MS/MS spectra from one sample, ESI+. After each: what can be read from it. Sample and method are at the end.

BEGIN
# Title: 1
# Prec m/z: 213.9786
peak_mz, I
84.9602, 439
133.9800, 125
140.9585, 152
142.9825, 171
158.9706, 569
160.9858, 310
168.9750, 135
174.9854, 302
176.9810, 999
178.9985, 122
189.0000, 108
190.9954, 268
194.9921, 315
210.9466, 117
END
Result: Reads as inorganic or metal-containing ion. (p = 0.80). Observed at 21 s.

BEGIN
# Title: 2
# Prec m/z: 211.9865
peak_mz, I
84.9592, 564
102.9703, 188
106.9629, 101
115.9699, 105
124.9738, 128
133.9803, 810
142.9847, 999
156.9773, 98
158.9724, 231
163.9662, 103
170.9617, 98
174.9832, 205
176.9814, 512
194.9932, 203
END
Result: Reads as inorganic or metal-containing ion. (p = 0.80). Observed at 56 s.

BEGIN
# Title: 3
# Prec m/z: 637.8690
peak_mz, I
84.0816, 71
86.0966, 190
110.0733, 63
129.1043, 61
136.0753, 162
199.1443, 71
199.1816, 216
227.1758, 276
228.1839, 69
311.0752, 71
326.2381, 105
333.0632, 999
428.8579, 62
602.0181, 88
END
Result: No confident formula. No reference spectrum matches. Observed at 229 s.

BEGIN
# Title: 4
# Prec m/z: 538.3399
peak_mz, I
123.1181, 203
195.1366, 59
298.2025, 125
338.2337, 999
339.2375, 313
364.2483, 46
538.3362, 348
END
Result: Candidate ion formulas, none certain: C29H48NO8+ 0.12. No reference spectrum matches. Observed at 290 s.

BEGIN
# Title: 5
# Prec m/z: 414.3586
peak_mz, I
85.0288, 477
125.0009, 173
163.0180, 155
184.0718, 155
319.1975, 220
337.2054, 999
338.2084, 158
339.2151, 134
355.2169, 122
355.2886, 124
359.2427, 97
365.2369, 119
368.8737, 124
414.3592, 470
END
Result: The ion is C24H48NO4+. A better scan would help confirm this. Some main peaks are unassigned, so the spectrum may be mixed. Observed at 430 s.

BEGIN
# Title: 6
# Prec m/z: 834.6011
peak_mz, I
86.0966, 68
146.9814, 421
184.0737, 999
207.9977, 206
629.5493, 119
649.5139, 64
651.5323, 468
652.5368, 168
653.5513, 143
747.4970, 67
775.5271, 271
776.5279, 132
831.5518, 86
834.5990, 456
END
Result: Ion C48H85NO8P+, likely [M+H]+ of C48H84NO8P; structure open. Likely class: Glycerophospholipids. A better scan would help confirm this. (p = 0.90). Observed at 525 s.
Assigned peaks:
- 86.0966 C5H12N+
- 184.0737 C5H15NO4P+
- 629.5493 C41H73O4+
- 651.5323 C36H76O7P+ loss of C12H9NO
- 747.4970 C43H72O8P+ loss of C5H13N
- 775.5271 C45H76O8P+ loss of C3H9N
- 834.5990 C48H85NO8P+ (precursor)

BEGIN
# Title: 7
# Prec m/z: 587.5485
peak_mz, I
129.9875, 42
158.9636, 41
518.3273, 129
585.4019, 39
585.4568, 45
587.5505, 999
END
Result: Reads as inorganic or metal-containing ion. A better scan would help confirm this. (p = 0.78). Observed at 589 s.

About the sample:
Organism or sample type: Mus musculus
Acquired on: impact
Study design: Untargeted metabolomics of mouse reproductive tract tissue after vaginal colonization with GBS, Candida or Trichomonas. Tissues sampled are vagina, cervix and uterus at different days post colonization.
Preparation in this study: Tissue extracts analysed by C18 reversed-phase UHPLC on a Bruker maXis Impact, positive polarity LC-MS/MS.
Method: C18 RP-UHPLC positive maXis Impact
Material: cervix
Keywords: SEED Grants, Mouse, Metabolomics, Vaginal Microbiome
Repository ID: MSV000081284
